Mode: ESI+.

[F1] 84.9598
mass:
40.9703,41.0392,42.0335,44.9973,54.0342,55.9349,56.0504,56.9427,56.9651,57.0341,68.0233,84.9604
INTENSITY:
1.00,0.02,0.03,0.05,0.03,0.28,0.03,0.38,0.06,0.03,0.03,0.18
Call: Reads as inorganic or metal-containing ion. Estimated probability 0.80.

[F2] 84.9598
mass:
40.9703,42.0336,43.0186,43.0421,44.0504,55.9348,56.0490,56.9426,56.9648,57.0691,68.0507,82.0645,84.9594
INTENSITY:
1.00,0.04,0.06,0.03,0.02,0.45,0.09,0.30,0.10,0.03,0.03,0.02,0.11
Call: Reads as inorganic or metal-containing ion. Estimated probability 0.80.

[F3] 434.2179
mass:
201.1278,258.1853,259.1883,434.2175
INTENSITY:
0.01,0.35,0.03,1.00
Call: [M+H]+ of C23H31NO7; a weak lead is dextrorphan O-glucuronide, CN1CCC23CCCCC2C1Cc1ccc(OC2OC(C(=O)O)C(O)C(O)C2O)cc13 or something close to it. Class: Morphinans. Estimated probability 0.68.
Assigned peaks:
- 434.2175 C23H32NO7+ precursor
- 258.1853 C17H24NO+
Ranked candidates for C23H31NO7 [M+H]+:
- dextrorphan O-glucuronide, CN1CCC23CCCCC2C1Cc1ccc(OC2OC(C(=O)O)C(O)C(O)C2O)cc13 (68%)
- C[N+]1(C2OC(C(=O)[O-])C(O)C(O)C2O)CCC23CCCCC2C1Cc1ccc(O)cc13 (in silico) (3%)
- none of these (29%)

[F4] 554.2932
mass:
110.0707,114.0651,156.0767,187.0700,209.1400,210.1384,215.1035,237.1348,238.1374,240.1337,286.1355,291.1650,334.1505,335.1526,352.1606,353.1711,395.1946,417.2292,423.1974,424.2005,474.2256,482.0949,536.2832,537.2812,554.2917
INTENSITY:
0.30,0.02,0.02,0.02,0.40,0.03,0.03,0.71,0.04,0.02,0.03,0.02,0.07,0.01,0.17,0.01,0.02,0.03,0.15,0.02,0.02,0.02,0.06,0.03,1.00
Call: Ion C24H40N7O8+, likely [M+H]+ of C24H39N7O8; structure open. Class: Polypeptides. Estimated probability 0.89.
Assigned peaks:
- 554.2917 C24H40N7O8+ precursor
- 536.2832 C24H38N7O7+
- 423.1974 C18H27N6O6+
- 352.1606 C15H22N5O5+
- 286.1355 C7H20N5O7+
- 237.1348 C11H17N4O2+
- 215.1035 C10H11N6+
- 209.1400 C10H17N4O+
- 110.0707 C5H8N3+

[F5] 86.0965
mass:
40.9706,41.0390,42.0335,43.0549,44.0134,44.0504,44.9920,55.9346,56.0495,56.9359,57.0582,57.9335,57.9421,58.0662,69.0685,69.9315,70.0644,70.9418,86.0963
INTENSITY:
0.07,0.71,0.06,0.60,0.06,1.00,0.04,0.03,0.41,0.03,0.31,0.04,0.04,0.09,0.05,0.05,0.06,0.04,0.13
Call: Best ion formula, uncertain: C5H12N+. The call may need more than this one scan. Estimated probability 0.83.
Assigned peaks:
- 86.0963 C5H12N+ precursor
- 70.0644 C4H8N+
- 56.0495 C3H6N+
- 44.0504 C2H6N+
- 43.0549 C3H7+
- 42.0335 C2H4N+
- 41.0390 C3H5+

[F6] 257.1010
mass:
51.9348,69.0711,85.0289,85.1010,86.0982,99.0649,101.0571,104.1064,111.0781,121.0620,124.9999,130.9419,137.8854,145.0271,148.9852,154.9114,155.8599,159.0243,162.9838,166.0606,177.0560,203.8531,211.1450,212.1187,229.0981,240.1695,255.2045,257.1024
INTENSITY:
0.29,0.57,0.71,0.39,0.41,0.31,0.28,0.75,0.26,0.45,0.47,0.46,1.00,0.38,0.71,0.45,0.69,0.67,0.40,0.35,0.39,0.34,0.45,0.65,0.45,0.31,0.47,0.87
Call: By mass alone: 104.1064 C5H14NO+, 85.1010 C6H13+, 85.0289 C4H5O2+. Often a marker: 104.1064 (choline); isomers are possible. No confident formula. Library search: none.

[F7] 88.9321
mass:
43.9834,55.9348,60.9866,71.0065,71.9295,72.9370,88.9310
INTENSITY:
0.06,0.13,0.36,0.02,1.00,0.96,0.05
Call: Reads as inorganic or metal-containing ion. Estimated probability 0.80.

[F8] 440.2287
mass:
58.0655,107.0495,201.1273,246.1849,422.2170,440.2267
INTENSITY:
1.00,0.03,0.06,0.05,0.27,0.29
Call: [M+H]+ of C22H33NO8; a weak lead is CN(C)CC(c1ccc(OC2OC(C(=O)O)C(O)C(O)C2O)cc1)C1(O)CCCCC1 or something close to it. Class: Organooxygen compounds. Estimated probability 0.68.
Assigned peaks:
- 440.2267 C22H34NO8+ precursor
- 422.2170 C22H32NO7+
- 246.1849 C16H24NO+
- 201.1273 C14H17O+
- 58.0655 C3H8N+
Ranked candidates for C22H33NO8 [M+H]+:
- CN(C)CC(c1ccc(OC2OC(C(=O)O)C(O)C(O)C2O)cc1)C1(O)CCCCC1 (68%)
- none of these (32%)

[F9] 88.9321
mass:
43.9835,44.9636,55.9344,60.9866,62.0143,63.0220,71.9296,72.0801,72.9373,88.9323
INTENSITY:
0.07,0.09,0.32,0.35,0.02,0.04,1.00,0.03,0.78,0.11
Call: Reads as inorganic or metal-containing ion. Estimated probability 0.80.

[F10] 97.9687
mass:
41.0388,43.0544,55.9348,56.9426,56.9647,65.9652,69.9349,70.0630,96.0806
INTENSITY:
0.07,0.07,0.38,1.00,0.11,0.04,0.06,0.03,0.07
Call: Reads as inorganic or metal-containing ion. Estimated probability 0.80.

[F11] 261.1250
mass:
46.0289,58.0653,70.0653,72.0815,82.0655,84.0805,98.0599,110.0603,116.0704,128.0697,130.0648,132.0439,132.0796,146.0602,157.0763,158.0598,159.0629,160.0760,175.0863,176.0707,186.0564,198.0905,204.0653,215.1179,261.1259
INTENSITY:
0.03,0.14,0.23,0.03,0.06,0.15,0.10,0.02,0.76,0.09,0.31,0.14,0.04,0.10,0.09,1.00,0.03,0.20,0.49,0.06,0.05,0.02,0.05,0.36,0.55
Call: Neutral losses: CH2O2 to 215.1179. By mass alone: 157.0763 C10H9N2+, 130.0648 C9H8N+, 116.0704 C5H10NO2+, 98.0599 C5H8NO+, 84.0805 C5H10N+, 82.0655 C5H8N+, 70.0653 C4H8N+, 58.0653 C3H8N+. Often a marker: 130.0648 (indole methylene), 84.0805 (lysine or pipecolate immonium), 70.0653 (proline immonium); isomers are possible. No confident formula. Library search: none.

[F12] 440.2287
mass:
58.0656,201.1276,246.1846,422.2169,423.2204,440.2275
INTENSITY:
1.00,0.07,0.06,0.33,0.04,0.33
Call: [M+H]+ of C22H33NO8; a weak lead is CN(C)CC(c1ccc(OC2OC(C(=O)O)C(O)C(O)C2O)cc1)C1(O)CCCCC1 or something close to it. Class: Organooxygen compounds. Estimated probability 0.68.
Assigned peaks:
- 440.2275 C22H34NO8+ precursor
- 422.2169 C22H32NO7+
- 246.1846 C16H24NO+
- 201.1276 C14H17O+
- 58.0656 C3H8N+
Ranked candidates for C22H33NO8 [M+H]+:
- CN(C)CC(c1ccc(OC2OC(C(=O)O)C(O)C(O)C2O)cc1)C1(O)CCCCC1 (68%)
- none of these (32%)

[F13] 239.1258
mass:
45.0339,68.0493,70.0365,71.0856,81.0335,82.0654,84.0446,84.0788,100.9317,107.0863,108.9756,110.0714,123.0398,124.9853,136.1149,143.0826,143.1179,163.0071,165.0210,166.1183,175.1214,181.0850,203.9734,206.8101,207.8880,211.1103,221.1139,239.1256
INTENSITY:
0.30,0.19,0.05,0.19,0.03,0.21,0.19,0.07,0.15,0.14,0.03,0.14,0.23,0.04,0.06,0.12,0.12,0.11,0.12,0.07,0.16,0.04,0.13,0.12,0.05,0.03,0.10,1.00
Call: Best ion formula, uncertain: C11H20NaO4+. The call may need more than this one scan.

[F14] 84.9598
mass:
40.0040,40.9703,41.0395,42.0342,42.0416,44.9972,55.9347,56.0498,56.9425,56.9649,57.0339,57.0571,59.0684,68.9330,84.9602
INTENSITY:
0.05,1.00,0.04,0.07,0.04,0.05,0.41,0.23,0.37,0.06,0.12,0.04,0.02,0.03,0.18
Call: Reads as inorganic or metal-containing ion. Estimated probability 0.80.

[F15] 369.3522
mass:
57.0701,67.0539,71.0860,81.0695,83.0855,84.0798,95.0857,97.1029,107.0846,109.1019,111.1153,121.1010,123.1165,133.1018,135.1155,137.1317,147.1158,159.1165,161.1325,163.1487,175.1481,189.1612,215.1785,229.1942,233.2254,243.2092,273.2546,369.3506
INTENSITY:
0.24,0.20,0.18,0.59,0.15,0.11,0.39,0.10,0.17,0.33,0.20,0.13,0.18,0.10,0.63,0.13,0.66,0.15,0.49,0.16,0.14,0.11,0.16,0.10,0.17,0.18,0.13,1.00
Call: By mass alone: 161.1325 C12H17+, 159.1165 C12H15+, 137.1317 C10H17+, 123.1165 C9H15+, 121.1010 C9H13+, 95.0857 C7H11+, 83.0855 C6H11+, 81.0695 C6H9+, 71.0860 C5H11+, 67.0539 C5H7+, 57.0701 C4H9+. No confident formula. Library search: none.

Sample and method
Source: Homo sapiens
Mass spectrometer: 6545 Q-TOF LC/MS
Study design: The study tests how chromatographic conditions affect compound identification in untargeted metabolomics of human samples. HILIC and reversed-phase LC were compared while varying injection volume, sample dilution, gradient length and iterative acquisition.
Dose: 40 uL injection
Study: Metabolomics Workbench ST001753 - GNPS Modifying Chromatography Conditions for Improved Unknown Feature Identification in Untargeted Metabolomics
